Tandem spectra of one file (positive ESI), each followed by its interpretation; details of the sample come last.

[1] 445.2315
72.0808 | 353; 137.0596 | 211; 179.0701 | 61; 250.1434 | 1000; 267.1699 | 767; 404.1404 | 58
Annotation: Tentatively JBIR-94, COc1cc(CCC(=O)NCCCCNC(=O)CCc2ccc(O)c(OC)c2)ccc1O (C24H32N2O6, [M+H]+). Likely class: Phenols. RT 234 s.
Peaks:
- 267.1699 C14H23N2O3+
- 250.1434 C14H20NO3+
- 179.0701 C10H11O3+
- 137.0596 C8H9O2+
- 72.0808 C4H10N+
Chance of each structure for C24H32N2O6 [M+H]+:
- JBIR-94, COc1cc(CCC(=O)NCCCCNC(=O)CCc2ccc(O)c(OC)c2)ccc1O (0.69)
- not listed (0.31)

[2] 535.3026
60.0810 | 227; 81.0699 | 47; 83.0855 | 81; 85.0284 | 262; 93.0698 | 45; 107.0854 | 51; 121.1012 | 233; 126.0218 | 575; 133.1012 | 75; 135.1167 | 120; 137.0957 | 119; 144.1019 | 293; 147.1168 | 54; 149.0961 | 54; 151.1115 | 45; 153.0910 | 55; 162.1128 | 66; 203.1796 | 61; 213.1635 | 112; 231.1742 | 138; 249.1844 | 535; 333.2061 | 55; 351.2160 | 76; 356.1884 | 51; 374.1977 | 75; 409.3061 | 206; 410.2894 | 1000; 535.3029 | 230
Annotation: Ion C25H47N2O8S+, likely [M+H]+ of C25H46N2O8S; structure open. RT 268 s.
Peaks:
- 535.3029 C25H47N2O8S+ precursor
- 410.2894 C23H40NO5+
- 409.3061 C23H41N2O4+
- 356.1884 C18H30NO4S+
- 351.2160 C20H31O5+
- 249.1844 C16H25O2+
- 231.1742 C16H23O+
- 213.1635 C16H21+
- 203.1796 C15H23+
- 162.1128 C7H16NO3+
- 153.0910 C9H13O2+
- 151.1115 C10H15O+
- 149.0961 C10H13O+
- 147.1168 C11H15+
- 144.1019 C7H14NO2+
- 137.0957 C9H13O+
- 135.1167 C10H15+
- 133.1012 C10H13+
- 126.0218 C2H8NO3S+
- 121.1012 C9H13+
- 107.0854 C8H11+
- 93.0698 C7H9+
- 85.0284 C4H5O2+
- 83.0855 C6H11+
- 81.0699 C6H9+
- 60.0810 C3H10N+
Chance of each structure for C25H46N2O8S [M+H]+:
- C[N+](C)(C)CC(CC(=O)[O-])OC(=O)CCCCCCCC=CCCCCCC(=O)NCCS(=O)(=O)O (in silico) (0.18)
- not listed (0.82)

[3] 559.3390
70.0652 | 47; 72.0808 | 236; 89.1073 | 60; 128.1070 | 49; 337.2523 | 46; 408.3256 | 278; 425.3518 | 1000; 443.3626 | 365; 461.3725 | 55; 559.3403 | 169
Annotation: By mass alone: 89.1073 C4H13N2+, 72.0808 C4H10N+. RT 231 s.

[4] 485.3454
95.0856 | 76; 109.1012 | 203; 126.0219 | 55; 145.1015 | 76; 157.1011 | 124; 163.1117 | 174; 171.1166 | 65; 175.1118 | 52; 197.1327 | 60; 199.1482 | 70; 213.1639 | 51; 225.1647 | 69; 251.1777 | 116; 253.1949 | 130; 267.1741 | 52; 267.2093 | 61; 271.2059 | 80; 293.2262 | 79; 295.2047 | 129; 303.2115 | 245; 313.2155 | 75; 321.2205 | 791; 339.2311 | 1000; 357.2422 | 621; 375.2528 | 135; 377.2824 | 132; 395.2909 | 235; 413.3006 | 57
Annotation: By mass alone: 171.1166 C13H15+, 163.1117 C11H15O+, 157.1011 C12H13+, 145.1015 C11H13+, 109.1012 C8H13+, 95.0856 C7H11+. RT 253 s.

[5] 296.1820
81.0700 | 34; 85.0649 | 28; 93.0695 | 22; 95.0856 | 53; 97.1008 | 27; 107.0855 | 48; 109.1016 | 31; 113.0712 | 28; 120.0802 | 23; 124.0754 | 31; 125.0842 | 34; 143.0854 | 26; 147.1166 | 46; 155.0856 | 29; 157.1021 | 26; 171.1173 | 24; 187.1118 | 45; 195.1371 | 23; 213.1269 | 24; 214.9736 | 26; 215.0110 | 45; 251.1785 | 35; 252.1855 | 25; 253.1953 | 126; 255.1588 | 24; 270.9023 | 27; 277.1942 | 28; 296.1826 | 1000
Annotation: Ion C14H27NNaO4+, likely [M+Na]+ of C14H27NO4; structure open. Another ion of the same compound would help confirm this. RT 261 s.
Peaks:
- 296.1826 C14H27NNaO4+ precursor
- 255.1588 C14H23O4+ (H4NNa lost)
- 195.1371 C12H19O2+
- 187.1118 C13H15O+
- 171.1173 C13H15+
- 155.0856 C12H11+
- 147.1166 C11H15+
- 143.0854 C11H11+
- 124.0754 C7H10NO+
- 120.0802 C8H10N+
- 109.1016 C8H13+
- 107.0855 C8H11+
- 97.1008 C7H13+
- 95.0856 C7H11+
- 93.0695 C7H9+
- 85.0649 C5H9O+
- 81.0700 C6H9+

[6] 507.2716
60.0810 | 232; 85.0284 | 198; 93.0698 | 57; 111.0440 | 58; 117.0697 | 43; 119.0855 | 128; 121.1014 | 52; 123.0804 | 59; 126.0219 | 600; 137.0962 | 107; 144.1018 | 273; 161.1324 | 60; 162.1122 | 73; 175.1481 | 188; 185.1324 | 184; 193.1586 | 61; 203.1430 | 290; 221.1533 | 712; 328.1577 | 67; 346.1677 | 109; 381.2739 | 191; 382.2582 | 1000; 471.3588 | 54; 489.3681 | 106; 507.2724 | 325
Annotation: Ion formula probably C23H43N2O8S+. RT 240 s.
Peaks:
- 507.2724 C23H43N2O8S+ precursor
- 382.2582 C21H36NO5+
- 381.2739 C21H37N2O4+
- 346.1677 C16H28NO5S+
- 328.1577 C16H26NO4S+
- 221.1533 C14H21O2+
- 203.1430 C14H19O+
- 193.1586 C13H21O+
- 185.1324 C14H17+
- 175.1481 C13H19+
- 162.1122 C7H16NO3+
- 161.1324 C12H17+
- 144.1018 C7H14NO2+
- 137.0962 C9H13O+
- 126.0219 C2H8NO3S+
- 123.0804 C8H11O+
- 121.1014 C9H13+
- 119.0855 C9H11+
- 117.0697 C9H9+
- 111.0440 C6H7O2+
- 93.0698 C7H9+
- 85.0284 C4H5O2+
- 60.0810 C3H10N+

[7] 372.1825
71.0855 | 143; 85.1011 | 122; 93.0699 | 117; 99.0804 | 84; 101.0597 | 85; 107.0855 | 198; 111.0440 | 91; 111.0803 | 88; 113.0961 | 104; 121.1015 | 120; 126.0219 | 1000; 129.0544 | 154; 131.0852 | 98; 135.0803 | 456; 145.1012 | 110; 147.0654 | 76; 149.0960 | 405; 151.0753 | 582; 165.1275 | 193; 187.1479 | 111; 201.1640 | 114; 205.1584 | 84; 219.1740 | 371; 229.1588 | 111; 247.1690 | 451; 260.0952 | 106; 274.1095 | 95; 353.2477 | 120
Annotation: Ion C18H30NO5S+, likely [M+H]+ of C18H29NO5S; structure open. RT 226 s.
Peaks:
- 260.0952 C11H18NO4S+
- 247.1690 C16H23O2+
- 229.1588 C16H21O+
- 219.1740 C15H23O+
- 205.1584 C14H21O+
- 201.1640 C15H21+
- 187.1479 C14H19+
- 165.1275 C11H17O+
- 151.0753 C9H11O2+
- 149.0960 C10H13O+
- 147.0654 C6H11O4+
- 145.1012 C11H13+
- 135.0803 C9H11O+
- 131.0852 C10H11+
- 129.0544 C6H9O3+
- 126.0219 C2H8NO3S+
- 121.1015 C9H13+
- 113.0961 C7H13O+
- 111.0803 C7H11O+
- 111.0440 C6H7O2+
- 107.0855 C8H11+
- 101.0597 C5H9O2+
- 99.0804 C6H11O+
- 93.0699 C7H9+
- 85.1011 C6H13+
- 71.0855 C5H11+

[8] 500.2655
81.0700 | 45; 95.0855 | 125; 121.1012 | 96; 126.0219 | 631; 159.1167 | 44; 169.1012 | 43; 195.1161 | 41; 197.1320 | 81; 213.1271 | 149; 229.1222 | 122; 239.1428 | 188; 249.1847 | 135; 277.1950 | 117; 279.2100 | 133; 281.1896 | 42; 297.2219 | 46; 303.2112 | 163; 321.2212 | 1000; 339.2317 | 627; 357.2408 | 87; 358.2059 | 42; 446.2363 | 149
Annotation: Ion C25H42NO7S+, likely [M+H]+ of C25H41NO7S; structure open. Likely class: Steroids and steroid derivatives. RT 233 s.
Peaks:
- 446.2363 C25H36NO4S+ (3 H2O lost)
- 339.2317 C23H31O2+
- 321.2212 C23H29O+
- 303.2112 C23H27+
- 297.2219 C21H29O+
- 249.1847 C16H25O2+
- 239.1428 C17H19O+
- 229.1222 C15H17O2+
- 213.1271 C15H17O+
- 197.1320 C15H17+
- 195.1161 C15H15+
- 169.1012 C13H13+
- 159.1167 C12H15+
- 126.0219 C2H8NO3S+
- 121.1012 C9H13+
- 95.0855 C7H11+
- 81.0700 C6H9+
Chance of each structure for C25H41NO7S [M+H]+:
- CC(CC(=O)NCCS(=O)(=O)O)C1CCC2C3C(=O)CC4CC(O)CCC4(C)C3CC(O)C12C (in silico) (0.19)
- not listed (0.81)

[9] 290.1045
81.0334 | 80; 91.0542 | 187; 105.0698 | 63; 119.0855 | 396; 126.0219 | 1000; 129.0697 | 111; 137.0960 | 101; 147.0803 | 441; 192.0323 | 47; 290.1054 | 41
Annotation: A weak lead: FA 10:3;O amide of taurine, C12H19NO5S, [M+H]+. RT 225 s.
Peaks:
- 290.1054 C12H20NO5S+ precursor
- 192.0323 C6H10NO4S+ (C6H10O lost)
- 147.0803 C10H11O+
- 137.0960 C9H13O+
- 129.0697 C10H9+
- 126.0219 C2H8NO3S+
- 119.0855 C9H11+
- 105.0698 C8H9+
- 91.0542 C7H7+
- 81.0334 C5H5O+

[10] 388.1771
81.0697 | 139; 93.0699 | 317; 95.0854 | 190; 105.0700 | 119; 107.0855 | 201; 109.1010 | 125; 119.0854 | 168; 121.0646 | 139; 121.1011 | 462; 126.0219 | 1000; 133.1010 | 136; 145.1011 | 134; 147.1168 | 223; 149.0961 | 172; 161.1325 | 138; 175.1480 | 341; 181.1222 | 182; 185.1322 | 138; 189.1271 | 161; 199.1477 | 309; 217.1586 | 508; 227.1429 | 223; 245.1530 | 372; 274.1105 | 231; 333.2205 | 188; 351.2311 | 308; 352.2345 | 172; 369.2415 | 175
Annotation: Ion formula probably C18H30NO6S+. RT 276 s.
Peaks:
- 274.1105 C12H20NO4S+
- 245.1530 C16H21O2+
- 227.1429 C16H19O+
- 217.1586 C15H21O+
- 199.1477 C15H19+
- 189.1271 C13H17O+
- 185.1322 C14H17+
- 181.1222 C11H17O2+
- 175.1480 C13H19+
- 161.1325 C12H17+
- 149.0961 C10H13O+
- 147.1168 C11H15+
- 145.1011 C11H13+
- 133.1010 C10H13+
- 126.0219 C2H8NO3S+
- 121.1011 C9H13+
- 121.0646 C8H9O+
- 119.0854 C9H11+
- 109.1010 C8H13+
- 107.0855 C8H11+
- 105.0700 C8H9+
- 95.0854 C7H11+
- 93.0699 C7H9+
- 81.0697 C6H9+

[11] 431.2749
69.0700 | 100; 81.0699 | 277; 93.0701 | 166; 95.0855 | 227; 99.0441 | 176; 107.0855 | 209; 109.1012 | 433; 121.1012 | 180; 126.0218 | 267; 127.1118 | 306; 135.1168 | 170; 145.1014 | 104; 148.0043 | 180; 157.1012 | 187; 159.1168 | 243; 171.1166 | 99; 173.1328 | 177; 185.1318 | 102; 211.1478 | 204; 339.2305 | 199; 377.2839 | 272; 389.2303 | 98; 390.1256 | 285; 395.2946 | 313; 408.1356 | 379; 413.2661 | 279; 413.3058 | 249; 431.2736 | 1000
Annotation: Precursor loses H2O to 413.2661, C3H6 to 389.2303. By mass alone: 173.1328 C13H17+, 171.1166 C13H15+, 159.1168 C12H15+, 157.1012 C12H13+, 145.1014 C11H13+, 135.1168 C10H15+, 127.1118 C8H15O+, 121.1012 C9H13+, 109.1012 C8H13+, 107.0855 C8H11+, 99.0441 C5H7O2+, 95.0855 C7H11+, 93.0701 C7H9+, 81.0699 C6H9+, 69.0700 C5H9+. RT 252 s.

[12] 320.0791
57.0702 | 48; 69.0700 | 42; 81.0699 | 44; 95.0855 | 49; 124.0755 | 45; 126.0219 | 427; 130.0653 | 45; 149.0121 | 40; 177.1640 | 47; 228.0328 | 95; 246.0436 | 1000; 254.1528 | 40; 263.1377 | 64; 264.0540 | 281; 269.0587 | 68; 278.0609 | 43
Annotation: Ranked ion formulas (unconfirmed): C12H18NO7S+, score 0.43. RT 272 s.

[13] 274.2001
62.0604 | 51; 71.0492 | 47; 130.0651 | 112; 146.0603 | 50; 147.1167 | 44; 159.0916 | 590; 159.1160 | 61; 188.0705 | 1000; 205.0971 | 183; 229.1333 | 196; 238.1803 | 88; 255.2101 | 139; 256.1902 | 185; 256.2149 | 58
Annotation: Ion formula probably C14H28NO4+. Much of the strong signal is not assigned to this ion. RT 261 s.

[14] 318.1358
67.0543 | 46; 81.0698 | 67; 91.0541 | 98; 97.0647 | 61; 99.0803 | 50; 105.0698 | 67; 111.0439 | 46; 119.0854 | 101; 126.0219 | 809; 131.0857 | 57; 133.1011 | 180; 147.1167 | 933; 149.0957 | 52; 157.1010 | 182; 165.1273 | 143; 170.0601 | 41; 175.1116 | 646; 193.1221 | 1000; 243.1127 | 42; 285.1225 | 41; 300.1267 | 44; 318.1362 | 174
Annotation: A weak lead: FA 12:3;O amide of taurine, C14H23NO5S, [M+H]+. RT 227 s.
Peaks:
- 318.1362 C14H24NO5S+ precursor
- 300.1267 C14H22NO4S+ (H2O lost)
- 193.1221 C12H17O2+
- 175.1116 C12H15O+
- 170.0601 C11H8NO+
- 165.1273 C11H17O+
- 157.1010 C12H13+
- 149.0957 C10H13O+
- 147.1167 C11H15+
- 133.1011 C10H13+
- 131.0857 C10H11+
- 126.0219 C2H8NO3S+
- 119.0854 C9H11+
- 111.0439 C6H7O2+
- 105.0698 C8H9+
- 99.0803 C6H11O+
- 97.0647 C6H9O+
- 91.0541 C7H7+
- 81.0698 C6H9+
- 67.0543 C5H7+

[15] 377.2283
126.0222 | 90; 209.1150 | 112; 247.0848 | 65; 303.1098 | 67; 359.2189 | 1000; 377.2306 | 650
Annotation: Ion C20H34NaO5+, likely [M+Na]+ of C20H34O5; structure open. RT 279 s.
Peaks:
- 377.2306 C20H34NaO5+ precursor
- 359.2189 C20H32NaO4+ (H2O lost)
- 209.1150 C10H18NaO3+
Chance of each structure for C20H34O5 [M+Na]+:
- alprostadil, CCCCCC(O)C=CC1C(O)CC(=O)C1CCCCCCC(=O)O (0.14)
- 13,14-dihydro-15-keto Prostaglandin E1, CCCCCC(=O)CCC1C(O)CC(=O)C1CCCCCCC(=O)O (0.06)
- not listed (0.80)

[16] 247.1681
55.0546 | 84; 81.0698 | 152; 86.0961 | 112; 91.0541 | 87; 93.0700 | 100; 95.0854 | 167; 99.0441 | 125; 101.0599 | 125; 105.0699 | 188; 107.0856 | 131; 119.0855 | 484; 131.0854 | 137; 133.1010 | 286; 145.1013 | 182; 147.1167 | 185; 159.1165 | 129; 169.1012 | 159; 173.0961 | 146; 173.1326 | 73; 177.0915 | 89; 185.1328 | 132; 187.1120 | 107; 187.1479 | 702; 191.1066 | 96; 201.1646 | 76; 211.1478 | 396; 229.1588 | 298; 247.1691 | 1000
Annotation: Precursor loses H2O to 229.1588, 2 H2O to 211.1478, C4H8 to 191.1066, C2H4O2 to 187.1479. By mass alone: 173.1326 C13H17+, 159.1165 C12H15+, 147.1167 C11H15+, 145.1013 C11H13+, 133.1010 C10H13+, 131.0854 C10H11+, 119.0855 C9H11+, 107.0856 C8H11+, 105.0699 C8H9+, 101.0599 C5H9O2+, 99.0441 C5H7O2+, 95.0854 C7H11+, 93.0700 C7H9+, 91.0541 C7H7+, 86.0961 C5H12N+, 81.0698 C6H9+, 55.0546 C4H7+. RT 270 s.

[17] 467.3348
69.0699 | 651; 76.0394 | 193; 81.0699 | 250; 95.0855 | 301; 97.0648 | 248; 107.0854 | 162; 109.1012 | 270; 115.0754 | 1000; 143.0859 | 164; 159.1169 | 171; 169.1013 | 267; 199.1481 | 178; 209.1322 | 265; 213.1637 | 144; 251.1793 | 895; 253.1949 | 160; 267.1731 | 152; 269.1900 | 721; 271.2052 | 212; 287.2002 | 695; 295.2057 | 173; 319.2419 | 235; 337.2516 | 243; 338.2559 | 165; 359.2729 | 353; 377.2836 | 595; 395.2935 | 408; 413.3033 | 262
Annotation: Ion C27H47O6+, likely [M+H]+ of C27H46O6; structure open. Likely class: Steroids and steroid derivatives. RT 261 s.
Peaks:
- 395.2935 C27H39O2+ (H8O4 lost)
- 377.2836 C27H37O+ (H10O5 lost)
- 337.2516 C24H33O+
- 319.2419 C24H31+
- 253.1949 C19H25+
- 251.1793 C19H23+
- 213.1637 C16H21+
- 209.1322 C16H17+
- 199.1481 C15H19+
- 169.1013 C13H13+
- 159.1169 C12H15+
- 143.0859 C11H11+
- 115.0754 C6H11O2+
- 109.1012 C8H13+
- 107.0854 C8H11+
- 97.0648 C6H9O+
- 95.0855 C7H11+
- 81.0699 C6H9+
- 69.0699 C5H9+
Chance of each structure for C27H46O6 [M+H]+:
- CC(C(O)CCC(C)(O)CO)C1C(O)CC2C3CC=C4CC(O)CCC4(C)C3C(O)CC21C (in silico) (0.10)
- CC(C)(O)CCC(O)C(C)(O)C1CCC2=C3CC(O)C4CC(O)C(O)CC4(C)C3CCC21C (0.07)
- not listed (0.83)

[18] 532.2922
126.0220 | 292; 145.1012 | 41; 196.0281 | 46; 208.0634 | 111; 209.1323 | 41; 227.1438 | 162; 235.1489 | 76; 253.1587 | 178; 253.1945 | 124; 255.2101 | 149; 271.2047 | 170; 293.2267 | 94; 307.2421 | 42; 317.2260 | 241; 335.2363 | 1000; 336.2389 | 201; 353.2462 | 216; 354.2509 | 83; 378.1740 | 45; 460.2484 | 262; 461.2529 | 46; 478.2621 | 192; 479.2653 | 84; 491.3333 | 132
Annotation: Ion formula probably C26H46NO8S+. RT 255 s.
Peaks:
- 478.2621 C26H40NO5S+ (3 H2O lost)
- 460.2484 C23H40O7S+•
- 353.2462 C24H33O2+
- 335.2363 C24H31O+
- 317.2260 C24H29+
- 307.2421 C23H31+
- 271.2047 C19H27O+
- 255.2101 C19H27+
- 253.1945 C19H25+
- 253.1587 C18H21O+
- 235.1489 C18H19+
- 227.1438 C16H19O+
- 209.1323 C16H17+
- 208.0634 C7H14NO4S+
- 196.0281 C5H10NO5S+
- 145.1012 C11H13+
- 126.0220 C2H8NO3S+

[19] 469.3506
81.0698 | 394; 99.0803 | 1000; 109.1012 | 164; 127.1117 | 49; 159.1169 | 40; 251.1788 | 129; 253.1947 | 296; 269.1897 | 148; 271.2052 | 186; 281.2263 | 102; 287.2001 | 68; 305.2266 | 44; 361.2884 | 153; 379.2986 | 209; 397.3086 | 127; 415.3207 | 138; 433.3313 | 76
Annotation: Ion formula probably C27H49O6+. RT 242 s.
Peaks:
- 433.3313 C27H45O4+ (2 H2O lost)
- 415.3207 C27H43O3+ (3 H2O lost)
- 397.3086 C27H41O2+ (H8O4 lost)
- 379.2986 C27H39O+ (H10O5 lost)
- 253.1947 C19H25+
- 251.1788 C19H23+
- 159.1169 C12H15+
- 127.1117 C8H15O+
- 109.1012 C8H13+
- 99.0803 C6H11O+
- 81.0698 C6H9+
Chance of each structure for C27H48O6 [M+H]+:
- CC(C)(O)CCC(O)C(C)(O)C1CCC2(O)C3CCC4CC(O)C(O)CC4(C)C3CCC12C (0.06)
- CC(C(O)CCC(C)(C)O)C1CCC2(O)C3CC(O)C4CC(O)C(O)CC4(C)C3CCC12C (in silico) (0.06)
- not listed (0.88)

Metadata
Organism: Panthera leo
Acquired on: Q Exactive
Run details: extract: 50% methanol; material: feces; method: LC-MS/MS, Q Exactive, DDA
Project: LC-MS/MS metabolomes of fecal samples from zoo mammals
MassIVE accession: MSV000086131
